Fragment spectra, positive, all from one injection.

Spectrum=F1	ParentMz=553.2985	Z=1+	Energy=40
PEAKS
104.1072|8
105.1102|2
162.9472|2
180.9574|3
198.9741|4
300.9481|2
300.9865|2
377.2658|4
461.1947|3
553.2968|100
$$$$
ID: Mass differences fit C6H8O6 to 377.2658. By mass alone: 104.1072 C5H14NO+. Commonly read as 104.1072 (choline), though other structures fit. It comes off at 8.7 min.

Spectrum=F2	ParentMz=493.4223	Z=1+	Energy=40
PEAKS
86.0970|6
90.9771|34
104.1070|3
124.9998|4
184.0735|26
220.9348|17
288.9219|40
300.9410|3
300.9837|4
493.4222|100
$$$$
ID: By mass alone: 104.1070 C5H14NO+, 86.0970 C5H12N+. It comes off at 8.7 min.

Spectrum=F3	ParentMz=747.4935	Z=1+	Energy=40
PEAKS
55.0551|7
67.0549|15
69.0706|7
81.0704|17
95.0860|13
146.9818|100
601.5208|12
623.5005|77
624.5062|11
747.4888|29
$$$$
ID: By mass alone: 95.0860 C7H11+, 81.0704 C6H9+, 69.0706 C5H9+, 67.0549 C5H7+, 55.0551 C4H7+. It comes off at 8.7 min.

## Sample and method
Organism: Triticum aestivum
Instrument: Thermo Q Exactive HF-X Orbitrap
This injection: material: grain; extract: 80% methanol; strain: Zhengmai 7698; method: positive polarity, C18; cultivar: ZM7698; sample source: wheat grains
Study: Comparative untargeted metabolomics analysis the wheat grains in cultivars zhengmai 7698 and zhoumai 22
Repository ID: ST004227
